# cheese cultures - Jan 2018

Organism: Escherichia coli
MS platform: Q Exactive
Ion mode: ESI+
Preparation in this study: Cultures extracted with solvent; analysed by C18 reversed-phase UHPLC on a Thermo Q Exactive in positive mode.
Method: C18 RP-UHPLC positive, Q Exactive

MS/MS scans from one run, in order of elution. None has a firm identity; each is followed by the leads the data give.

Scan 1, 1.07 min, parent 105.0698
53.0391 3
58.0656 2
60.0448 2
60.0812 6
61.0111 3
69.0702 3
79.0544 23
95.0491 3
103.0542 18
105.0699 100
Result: Composition C8H9+; not identified further.

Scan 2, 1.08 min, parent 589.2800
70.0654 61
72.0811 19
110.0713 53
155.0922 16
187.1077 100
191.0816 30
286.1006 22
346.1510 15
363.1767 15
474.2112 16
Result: Small ions: 155.0922 C6H11N4O+, 110.0713 C5H8N3+, 72.0811 C4H10N+, 70.0654 C4H8N+. Commonly read as 110.0713 (histidine immonium), 70.0654 (proline immonium), though other structures fit.

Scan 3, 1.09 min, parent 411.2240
70.0654 100 C4H8N+
112.0868 36 C5H10N3+
116.0705 19 C5H10NO2+
126.0551 12 C6H8NO2+
127.0867 21 C6H11N2O+
155.0813 26 C7H11N2O2+
157.1083 11 C6H13N4O+
171.1126 14 C8H15N2O2+
199.1074 22 C9H15N2O3+
411.2181 26
Result: [M+H]+ of C19H30N4O6; a weak lead is CC(O)C(NC(=O)C1CCCN1C(=O)C1CCCN1)C(=O)N1CCCC1C(=O)O or something close to it. (p = 0.59).
Chance of each structure for C19H30N4O6 [M+H]+: CC(O)C(NC(=O)C1CCCN1C(=O)C1CCCN1)C(=O)N1CCCC1C(=O)O 59%; something else 41%

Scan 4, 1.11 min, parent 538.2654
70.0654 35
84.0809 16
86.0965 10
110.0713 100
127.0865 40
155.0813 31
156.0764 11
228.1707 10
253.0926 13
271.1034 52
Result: Tentative formulas, best first: C28H36N5O6+, score 0.11. Small ions: 156.0764 C6H10N3O2+, 155.0813 C7H11N2O2+, 127.0865 C6H11N2O+, 110.0713 C5H8N3+, 86.0965 C5H12N+, 84.0809 C5H10N+, 70.0654 C4H8N+. Commonly read as 110.0713 (histidine immonium), 84.0809 (lysine or pipecolate immonium), 70.0654 (proline immonium), though other structures fit.

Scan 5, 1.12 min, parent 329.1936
70.0654 49 C4H8N+
84.0809 9 C5H10N+
112.0869 15 C5H10N3+
116.0706 21 C5H10NO2+
157.1084 14 C6H13N4O+
169.1084 23 C7H13N4O+
173.0922 17 C7H13N2O3+
197.1034 11 C8H13N4O2+
312.1656 11 C13H22N5O4+
329.1927 100 C13H25N6O4+ (precursor)
Result: [M+H]+ of C13H24N6O4; a weak lead is Arg-Gly-Pro, NC(N)=NCCCC(N)C(=O)NCC(=O)N1CCCC1C(=O)O or something close to it. (p = 0.63).
Chance of each structure for C13H24N6O4 [M+H]+: Arg-Gly-Pro, NC(N)=NCCCC(N)C(=O)NCC(=O)N1CCCC1C(=O)O 63%; something else 37%

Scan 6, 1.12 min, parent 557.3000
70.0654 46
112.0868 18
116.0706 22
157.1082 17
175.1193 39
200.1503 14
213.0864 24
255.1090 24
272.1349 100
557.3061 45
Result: Small ions: 157.1082 C6H13N4O+, 116.0706 C5H10NO2+, 112.0868 C5H10N3+, 70.0654 C4H8N+. Commonly read as 70.0654 (proline immonium), though other structures fit.

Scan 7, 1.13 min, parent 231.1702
60.0812 3
69.0702 5 C5H9+
70.0654 3
72.0810 2
85.0285 31 C4H5O2+
86.0965 100 C5H12N+
87.0997 3
118.0862 2
173.0809 5
231.1705 3 C11H23N2O3+ (precursor)
Result: C11H23N2O3+; most likely C11H22N2O3 as [M+H]+. No structure assigned. (p = 0.95).
Chance of each structure for C11H22N2O3 [M+H]+: H-Ile-Val-OH, CCC(C)C(N)C(=O)NC(C(=O)O)C(C)C 11%; Leucylvaline, CC(C)CC(N)C(=O)NC(C(=O)O)C(C)C 5%; something else 84%

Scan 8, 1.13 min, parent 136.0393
80.0496 31 C5H6N+
91.0542 34
95.0365 3
108.0443 50 C6H6NO+
109.0477 2
118.0651 1
119.0491 19
123.0313 6 C6H5NO2+•
126.0550 2
136.0393 100 C7H6NO2+ (precursor)
Result: [M+H-H2O]+ of C7H7NO3; probably 5-Aminosalicylic acid, Nc1ccc(O)c(C(=O)O)c1 or a near isomer. (p = 0.86).
Chance of each structure for C7H7NO3 [M+H-H2O]+: 5-Aminosalicylic acid, Nc1ccc(O)c(C(=O)O)c1 45%; something else 55%

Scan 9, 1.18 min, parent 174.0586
55.0184 100 C3H3O+
70.0654 17 C4H8N+
86.0601 19 C4H8NO+
102.0372 9 C4H8NS+
114.0551 7 C5H8NO2+
115.0212 26 C5H7OS+
116.0706 15 C5H10NO2+
120.0478 9 C4H10NOS+
132.0477 73 C5H10NOS+
151.9374 16
Result: Best ion formula, uncertain: C7H12NO2S+. (p = 0.78).
Chance of each structure for C7H11NO2S [M+H]+: S-(2-acetamidoethyl) prop-2-enethioate, C=CC(=O)SCCNC(C)=O 23%; something else 77%

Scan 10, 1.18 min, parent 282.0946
70.0654 100 C4H8N+
108.0419 55 C4H7NNaO+
110.0713 26
116.0705 42 C5H10NO2+
117.0741 25
135.0416 69 C6H8NaO2+
136.0757 61 C8H10NO+
137.0790 38
152.0317 88 C5H7NNaO3+
282.0942 79 C11H17NNaO6+ (precursor)
Result: Best ion formula, uncertain: C11H17NNaO6+. Another ion of the same compound would help confirm this. (p = 0.56)

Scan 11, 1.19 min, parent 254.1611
70.0653 5 C4H8N+
84.0809 2
125.0709 3
127.0866 3
167.1178 7 C9H15N2O+
194.1287 14 C10H16N3O+
195.1127 100 C10H15N2O2+
196.1163 5
237.1346 6 C11H17N4O2+
254.1610 95 C11H20N5O2+ (precursor)
Result: [M+H]+ of C11H19N5O2; a weak lead is Verpacamide A, NC(N)=NCCCC1NC(=O)C2CCCN2C1=O or something close to it. (p = 0.60).
Chance of each structure for C11H19N5O2 [M+H]+: Verpacamide A, NC(N)=NCCCC1NC(=O)C2CCCN2C1=O 60%; something else 40%

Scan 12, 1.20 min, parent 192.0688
55.0183 15 C3H3O+
86.0601 71 C4H8NO+ (*CCNC(C)=O)
98.0964 5 C6H12N+
102.0370 6 C4H8NS+
105.0005 29 C3H5O2S+
115.0211 8 C5H7OS+
132.0477 100 C5H10NOS+ (*CSCCNC(C)=O)
133.0317 37 C5H9O2S+ (*CCSCCC(=O)O)
174.0586 8 C7H12NO2S+
174.1489 13
Result: Likely 3-(2-acetamidoethylsulfanyl)propanoic acid, CC(=O)NCCSCCC(=O)O (C7H13NO3S, [M+H]+). (p = 0.72).
Chance of each structure for C7H13NO3S [M+H]+: 3-(2-acetamidoethylsulfanyl)propanoic acid, CC(=O)NCCSCCC(=O)O 72%; something else 28%

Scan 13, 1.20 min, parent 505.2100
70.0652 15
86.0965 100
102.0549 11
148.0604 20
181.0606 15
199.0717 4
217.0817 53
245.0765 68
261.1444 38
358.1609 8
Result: Small ions: 102.0549 C4H8NO2+, 86.0965 C5H12N+, 70.0652 C4H8N+. Commonly read as 86.0965 (leucine or isoleucine immonium), though other structures fit.

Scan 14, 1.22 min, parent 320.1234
70.0654 19 C4H8N+
84.0810 8 C5H10N+
86.0966 8 C5H12N+
88.0393 8 C3H6NO2+
130.0651 22 C9H8N+
132.0808 24 C9H10N+
144.0807 43 C10H10N+
159.0917 100 C10H11N2+
170.0599 32 C11H8NO+
303.0970 57 C15H15N2O5+
Result: [M+H]+ of C15H17N3O5; probably Tryptophyl-Aspartate, NC(Cc1c[nH]c2ccccc12)C(=O)NC(CC(=O)O)C(=O)O or a near isomer. (p = 0.71).
Chance of each structure for C15H17N3O5 [M+H]+: Tryptophyl-Aspartate, NC(Cc1c[nH]c2ccccc12)C(=O)NC(CC(=O)O)C(=O)O 71%; something else 29%

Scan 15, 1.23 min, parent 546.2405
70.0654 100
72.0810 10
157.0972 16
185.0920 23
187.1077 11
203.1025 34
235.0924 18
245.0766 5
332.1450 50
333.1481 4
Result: Tentative formulas, best first: C22H36N5O11+, score 0.19. Small ions: 157.0972 C7H13N2O2+, 72.0810 C4H10N+, 70.0654 C4H8N+. Commonly read as 70.0654 (proline immonium), though other structures fit.

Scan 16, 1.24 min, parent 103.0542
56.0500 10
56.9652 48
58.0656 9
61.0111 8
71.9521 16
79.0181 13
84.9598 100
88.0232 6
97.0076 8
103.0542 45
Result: Best ion formula, uncertain: C8H7+. Another ion of the same compound would help confirm this. Some main peaks are unassigned, so the spectrum may be mixed.

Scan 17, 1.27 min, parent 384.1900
70.0654 14 C4H8N+
86.0964 16 C5H12N+
110.0712 100 C5H8N3+
156.0771 12 C6H10N3O2+
166.0611 43 C7H8N3O2+
234.1236 22 C12H16N3O2+
251.1501 40 C12H19N4O2+
252.0725 53 C9H10N5O4+
271.1031 50 C10H15N4O5+
384.1884 16 C16H26N5O6+ (precursor)
Result: [M+H]+ of C16H25N5O6; a weak lead is CCC(C)C(N)C(=O)NC(Cc1cnc[nH]1)C(=O)NC(CC(=O)O)C(=O)O or something close to it. Class: Polypeptides. (p = 0.51).
Chance of each structure for C16H25N5O6 [M+H]+: CCC(C)C(N)C(=O)NC(Cc1cnc[nH]1)C(=O)NC(CC(=O)O)C(=O)O 7%; CC(C)CC(N)C(=O)NC(Cc1cnc[nH]1)C(=O)NC(CC(=O)O)C(=O)O 3%; something else 90%

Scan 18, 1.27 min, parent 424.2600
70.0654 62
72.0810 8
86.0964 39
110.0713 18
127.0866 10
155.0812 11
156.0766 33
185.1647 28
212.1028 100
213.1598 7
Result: Tentative formulas, best first: C25H34N3O3+, score 0.24. Small ions: 156.0766 C6H10N3O2+, 127.0866 C6H11N2O+, 110.0713 C5H8N3+, 86.0964 C5H12N+, 72.0810 C4H10N+, 70.0654 C4H8N+. Commonly read as 110.0713 (histidine immonium), 86.0964 (leucine or isoleucine immonium), 70.0654 (proline immonium), though other structures fit.

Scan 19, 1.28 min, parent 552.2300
70.0654 59 C4H8N+
84.0807 2
110.0714 4
136.0756 61 C8H10NO+
155.0816 3
159.0766 8 C6H11N2O3+
203.1025 100 C8H15N2O4+
204.1062 6
366.1664 4
Result: [M+H]+ of C24H33N5O10; a weak lead is CC(NC(=O)C(N)CC(=O)O)C(=O)NC(Cc1ccc(O)cc1)C(=O)N1CCCC1C(=O)NC(CO)C(=O)O or something close to it. Class: Polypeptides. (p = 0.52).
Chance of each structure for C24H33N5O10 [M+H]+: CC(NC(=O)C(N)CC(=O)O)C(=O)NC(Cc1ccc(O)cc1)C(=O)N1CCCC1C(=O)NC(CO)C(=O)O 24%; NCC(=O)NC(CCC(=O)O)C(=O)NC(Cc1ccc(O)cc1)C(=O)N1CCCC1C(=O)NC(CO)C(=O)O (in silico) 3%; something else 73%

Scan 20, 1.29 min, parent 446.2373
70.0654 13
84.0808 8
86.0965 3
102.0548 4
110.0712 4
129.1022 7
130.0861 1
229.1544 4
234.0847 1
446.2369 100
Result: Small ions: 130.0861 C6H12NO2+, 129.1022 C6H13N2O+, 110.0712 C5H8N3+, 102.0548 C4H8NO2+, 86.0965 C5H12N+, 84.0808 C5H10N+, 70.0654 C4H8N+. Commonly read as 110.0712 (histidine immonium), 86.0965 (leucine or isoleucine immonium), 84.0808 (lysine or pipecolate immonium), though other structures fit.

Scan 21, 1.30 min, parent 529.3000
70.0654 100 C4H8N+
72.0811 5 C4H10N+
86.0964 23 C5H12N+
185.1650 10 C10H21N2O+
203.0665 12 C7H11N2O5+
212.1024 36 C9H14N3O3+
220.0929 12 C7H14N3O5+
300.1192 14 C12H18N3O6+
317.1451 80 C12H21N4O6+
318.1474 9
Result: [M+H]+ of C23H40N6O8; a weak lead is CCC(C)C(N)C(=O)NC(C(=O)N1CCCC1C(=O)NC(CC(N)=O)C(=O)NC(CO)C(=O)O)C(C)C or something close to it. (p = 0.51)

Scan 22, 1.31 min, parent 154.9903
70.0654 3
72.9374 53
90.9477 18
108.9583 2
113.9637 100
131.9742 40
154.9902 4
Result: Likely inorganic or metal-containing ion. (p = 0.80)

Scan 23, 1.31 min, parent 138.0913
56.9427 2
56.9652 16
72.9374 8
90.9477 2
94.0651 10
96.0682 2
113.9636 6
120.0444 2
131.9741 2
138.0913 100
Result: Composition C8H12NO+; not identified further.

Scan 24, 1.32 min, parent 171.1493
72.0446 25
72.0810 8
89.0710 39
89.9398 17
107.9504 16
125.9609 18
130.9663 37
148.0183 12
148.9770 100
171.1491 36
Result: Best ion formula, uncertain: C9H19N2O+. Some main peaks are unassigned, so the spectrum may be mixed.

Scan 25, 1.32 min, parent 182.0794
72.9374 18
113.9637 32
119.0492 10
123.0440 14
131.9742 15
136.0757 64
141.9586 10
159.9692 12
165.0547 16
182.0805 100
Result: Small ions: 136.0757 C8H10NO+, 123.0440 C7H7O2+. Commonly read as 136.0757 (tyrosine immonium), though other structures fit.

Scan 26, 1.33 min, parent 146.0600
69.0701 6
84.0809 9
86.0602 6
86.0965 54
104.1069 7
118.0651 100 C8H8N+
119.0684 6
122.0192 16
128.9507 6
146.0600 37 C9H8NO+ (precursor)
Result: Best ion formula, uncertain: C9H8NO+. This scan alone may not settle the call. (p = 0.86)

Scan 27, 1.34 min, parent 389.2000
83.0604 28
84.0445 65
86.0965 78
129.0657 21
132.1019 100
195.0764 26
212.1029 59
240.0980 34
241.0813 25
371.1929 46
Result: Tentative formulas, best first: C14H30N4NaO7+, score 0.30. Small ions: 132.1019 C6H14NO2+, 129.0657 C5H9N2O2+, 86.0965 C5H12N+, 84.0445 C4H6NO+, 83.0604 C4H7N2+. Commonly read as 86.0965 (leucine or isoleucine immonium), 84.0445 (glutamate or glutamine fragment), though other structures fit.

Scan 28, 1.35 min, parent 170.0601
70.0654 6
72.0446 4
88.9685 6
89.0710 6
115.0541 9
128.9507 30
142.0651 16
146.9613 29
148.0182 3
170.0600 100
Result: Composition C11H8NO+; not identified further.

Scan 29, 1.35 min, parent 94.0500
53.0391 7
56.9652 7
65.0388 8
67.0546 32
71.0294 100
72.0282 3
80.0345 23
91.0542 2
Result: Best ion formula, uncertain: C2H8NO3+. Another ion of the same compound would help confirm this. Some main peaks are unassigned, so the spectrum may be mixed.

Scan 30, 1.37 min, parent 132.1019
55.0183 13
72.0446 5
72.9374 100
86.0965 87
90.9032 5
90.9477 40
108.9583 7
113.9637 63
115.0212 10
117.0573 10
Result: C6H14NO2+; most likely C6H13NO2 as [M+H]+. No structure assigned. Some main peaks are unassigned, so the spectrum may be mixed.

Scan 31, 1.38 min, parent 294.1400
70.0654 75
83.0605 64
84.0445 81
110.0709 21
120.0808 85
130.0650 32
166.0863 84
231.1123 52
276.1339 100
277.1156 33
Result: Small ions: 84.0445 C4H6NO+, 83.0605 C4H7N2+, 70.0654 C4H8N+. Commonly read as 84.0445 (glutamate or glutamine fragment), 70.0654 (proline immonium), though other structures fit.

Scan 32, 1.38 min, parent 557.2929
84.0808 55 C5H10N+
86.0965 50 C5H12N+
129.1022 100 C6H13N2O+
157.1337 43 C8H17N2O+
222.1236 33 C11H16N3O2+
240.1347 41 C11H18N3O3+
293.1606 49
311.1702 53
424.2558 30
557.2944 40 C24H41N6O9+ (precursor)
Result: C24H41N6O9+; most likely C24H40N6O9 as [M+H]+. No structure assigned. (p = 0.73)

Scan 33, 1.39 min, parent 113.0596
57.0703 8 C4H9+
65.0389 3
67.0546 54 C5H7+
71.0494 19 C4H7O+
72.0446 3
72.9374 91
85.0649 19 C5H9O+
90.9477 23
95.0491 52 C6H7O+
113.0596 100 C6H9O2+ (precursor)
Result: C6H9O2+; most likely C6H8O2 as [M+H]+. No structure assigned. (p = 0.81)

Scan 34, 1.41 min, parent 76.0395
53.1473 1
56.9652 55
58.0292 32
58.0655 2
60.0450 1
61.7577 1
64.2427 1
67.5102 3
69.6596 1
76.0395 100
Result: Composition C2H6NO2+; not identified further.
